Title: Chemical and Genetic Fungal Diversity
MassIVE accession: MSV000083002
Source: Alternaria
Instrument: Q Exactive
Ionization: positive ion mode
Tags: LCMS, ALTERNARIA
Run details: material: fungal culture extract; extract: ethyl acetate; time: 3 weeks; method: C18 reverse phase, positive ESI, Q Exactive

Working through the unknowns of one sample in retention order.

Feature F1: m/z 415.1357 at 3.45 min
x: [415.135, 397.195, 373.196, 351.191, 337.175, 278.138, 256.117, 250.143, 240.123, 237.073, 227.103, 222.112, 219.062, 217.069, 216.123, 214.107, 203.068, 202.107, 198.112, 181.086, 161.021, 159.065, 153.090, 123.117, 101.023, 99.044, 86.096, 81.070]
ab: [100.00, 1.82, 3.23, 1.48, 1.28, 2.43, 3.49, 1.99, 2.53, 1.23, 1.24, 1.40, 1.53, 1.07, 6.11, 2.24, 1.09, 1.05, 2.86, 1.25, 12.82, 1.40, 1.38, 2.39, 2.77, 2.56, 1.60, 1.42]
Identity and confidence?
Low-mass fragments fit 159.065 C7H11O4+, 123.117 C9H15+, 101.023 C4H5O3+, 99.044 C5H7O2+, 86.096 C5H12N+, 81.070 C6H9+. Formula: undetermined. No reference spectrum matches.

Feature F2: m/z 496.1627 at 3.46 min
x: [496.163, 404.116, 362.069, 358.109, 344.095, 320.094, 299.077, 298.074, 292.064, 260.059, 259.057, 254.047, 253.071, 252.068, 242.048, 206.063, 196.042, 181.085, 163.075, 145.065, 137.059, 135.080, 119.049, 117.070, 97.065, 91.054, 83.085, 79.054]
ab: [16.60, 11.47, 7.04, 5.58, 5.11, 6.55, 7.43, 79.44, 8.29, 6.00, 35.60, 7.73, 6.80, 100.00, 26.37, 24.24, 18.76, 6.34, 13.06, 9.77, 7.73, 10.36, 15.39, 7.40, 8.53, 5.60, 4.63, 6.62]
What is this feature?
Ranked ion formulas (unconfirmed): C23H30NO9S+ (100% of fragment height). If C23H30NO9S+: fragment formulas: 404.116 C20H22NO6S+, 362.069 C17H16NO6S+, 358.109 C19H20NO4S+, 344.095 C18H18NO4S+, 320.094 C16H18NO4S+, 298.074 C13H16NO5S+, 292.064 C14H14NO4S+, 259.057 C18H11S+, 254.047 C11H12NO4S+, 252.068 C12H14NO3S+, 242.048 C10H12NO4S+, 206.063 C11H12NOS+, 196.042 C9H10NO2S+, 181.085 C10H13O3+, 163.075 C10H11O2+, 145.065 C10H9O+, 137.059 C8H9O2+, 135.080 C9H11O+, 119.049 C8H7O+, 117.070 C9H9+, 97.065 C6H9O+, 91.054 C7H7+, 83.085 C6H11+, 79.054 C6H7+. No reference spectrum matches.

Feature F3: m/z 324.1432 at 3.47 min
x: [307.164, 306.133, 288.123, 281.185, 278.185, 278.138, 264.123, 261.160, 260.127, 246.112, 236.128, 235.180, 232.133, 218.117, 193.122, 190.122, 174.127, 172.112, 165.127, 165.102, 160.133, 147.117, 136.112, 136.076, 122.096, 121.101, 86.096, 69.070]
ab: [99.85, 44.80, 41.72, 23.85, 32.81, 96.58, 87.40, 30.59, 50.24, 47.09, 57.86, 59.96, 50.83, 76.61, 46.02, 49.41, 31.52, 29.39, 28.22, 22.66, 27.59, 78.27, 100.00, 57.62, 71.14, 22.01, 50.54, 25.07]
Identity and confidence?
C16H22NO6+; most likely C16H21NO6 as [M+H]+. No structure assigned. Estimated probability 0.84.
Fragment ions: 69.070 = C5H9+; 86.096 = C5H12N+; 121.101 = C9H13+; 122.096 = C8H12N+; 136.076 = C8H10NO+ loss of C8H12O5; 136.112 = C9H14N+ loss of C7H8O6; 147.117 = C11H15+ loss of C5H7NO6; 160.133 = C8H18NO2+ loss of C8H4O4; 165.127 = C11H17O+ loss of C5H5NO5; 172.112 = C12H14N+ loss of C4H8O6; 174.127 = C12H16N+ loss of C4H6O6; 190.122 = C12H16NO+ loss of C4H6O5; 193.122 = C12H17O2+ loss of C4H5NO4; 218.117 = C13H16NO2+ loss of C3H6O4; 232.133 = C14H18NO2+ loss of C2H4O4; 236.128 = C13H18NO3+ loss of C3H4O3; 246.112 = C14H16NO3+ loss of C2H6O3; 260.127 = C15H18NO3+ loss of CH2O2 + H2O; 264.123 = C14H18NO4+ loss of C2H4O2; 278.138 = C15H20NO4+ loss of CH2O2; 288.123 = C16H18NO4+ loss of 2 H2O; 306.133 = C16H20NO5+ loss of H2O

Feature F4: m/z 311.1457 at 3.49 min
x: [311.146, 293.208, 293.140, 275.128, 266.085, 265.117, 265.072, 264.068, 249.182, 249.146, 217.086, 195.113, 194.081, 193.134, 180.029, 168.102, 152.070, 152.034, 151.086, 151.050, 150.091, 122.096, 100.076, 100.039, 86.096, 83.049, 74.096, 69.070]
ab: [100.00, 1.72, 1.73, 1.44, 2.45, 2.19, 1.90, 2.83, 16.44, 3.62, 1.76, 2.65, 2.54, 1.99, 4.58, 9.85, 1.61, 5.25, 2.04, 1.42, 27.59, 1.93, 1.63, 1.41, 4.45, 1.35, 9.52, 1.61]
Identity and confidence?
Low-mass fragments fit 168.102 C9H14NO2+, 152.070 C8H10NO2+, 151.086 C8H11N2O+, 150.091 C9H12NO+, 122.096 C8H12N+, 100.076 C5H10NO+, 100.039 C4H6NO2+, 86.096 C5H12N+, 74.096 C4H12N+, 69.070 C5H9+. Formula: undetermined. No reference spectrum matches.

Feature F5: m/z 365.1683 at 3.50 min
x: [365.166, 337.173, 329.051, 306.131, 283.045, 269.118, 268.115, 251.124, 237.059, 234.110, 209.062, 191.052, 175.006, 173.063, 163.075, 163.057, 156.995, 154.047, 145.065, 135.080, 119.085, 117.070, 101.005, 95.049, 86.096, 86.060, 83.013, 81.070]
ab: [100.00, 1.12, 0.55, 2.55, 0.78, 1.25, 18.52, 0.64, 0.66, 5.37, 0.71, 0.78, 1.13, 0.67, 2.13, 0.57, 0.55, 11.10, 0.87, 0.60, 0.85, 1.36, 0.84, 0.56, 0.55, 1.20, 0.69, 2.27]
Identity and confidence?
C16H26N2NaO6+; most likely C16H26N2O6 as [M+Na]+. No structure assigned. Class: Carboxylic acids and derivatives. Estimated probability 0.90.
Fragment ions: 81.070 = C6H9+; 86.060 = C4H8NO+; 117.070 = C9H9+; 119.085 = C9H11+; 145.065 = C10H9O+; 154.047 = C5H9NNaO3+; 163.075 = C10H11O2+; 191.052 = C5H12NaO6+ loss of C11H14N2; 234.110 = C11H17NNaO3+ loss of C5H9NO3; 268.115 = C11H19NNaO5+ loss of C5H7NO; 306.131 = C14H21NNaO5+ loss of C2H5NO; 337.173 = C15H26N2NaO5+ loss of CO; 365.166 = C16H26N2NaO6+ (precursor)

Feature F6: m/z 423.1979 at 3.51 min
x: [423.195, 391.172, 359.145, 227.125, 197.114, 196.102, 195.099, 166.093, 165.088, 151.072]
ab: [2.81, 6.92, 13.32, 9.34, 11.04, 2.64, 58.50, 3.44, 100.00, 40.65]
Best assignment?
Ranked ion formulas (unconfirmed): C20H32NaO8+ (89% of fragment height). The first would be C20H32O8 as [M+Na]+. If C20H32NaO8+: fragments: 391.172 C19H28NaO7+, 227.125 C10H20NaO4+, 197.114 C9H18NaO3+, 195.099 C9H16NaO3+, 165.088 C8H14NaO2+, 151.072 C7H12NaO2+. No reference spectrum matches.

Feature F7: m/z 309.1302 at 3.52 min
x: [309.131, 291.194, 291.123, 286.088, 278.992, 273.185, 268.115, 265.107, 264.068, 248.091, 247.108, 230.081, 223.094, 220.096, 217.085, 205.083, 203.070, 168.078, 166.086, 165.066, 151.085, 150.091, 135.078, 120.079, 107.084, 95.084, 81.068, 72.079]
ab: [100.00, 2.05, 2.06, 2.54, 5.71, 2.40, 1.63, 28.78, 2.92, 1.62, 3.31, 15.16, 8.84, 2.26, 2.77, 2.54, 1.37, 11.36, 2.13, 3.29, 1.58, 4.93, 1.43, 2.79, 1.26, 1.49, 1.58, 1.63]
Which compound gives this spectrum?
Tentative composition C14H22NaO6+. Another ion of the same compound would help confirm this.

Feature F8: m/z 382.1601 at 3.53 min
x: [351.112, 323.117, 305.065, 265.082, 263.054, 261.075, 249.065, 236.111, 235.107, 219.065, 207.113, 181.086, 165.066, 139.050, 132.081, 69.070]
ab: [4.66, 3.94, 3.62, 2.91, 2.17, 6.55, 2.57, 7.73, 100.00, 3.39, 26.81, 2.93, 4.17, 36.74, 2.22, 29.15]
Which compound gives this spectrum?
Tentative composition C17H24N3O7+. Estimated probability 0.69.
Fragment ions: 69.070 = C5H9+; 139.050 = C6H7N2O2+; 165.066 = C8H9N2O2+; 207.113 = C11H15N2O2+ loss of C6H9NO5; 235.107 = C12H15N2O3+ loss of C5H9NO4; 261.075 = C14H13O5+ loss of C3H11N3O2
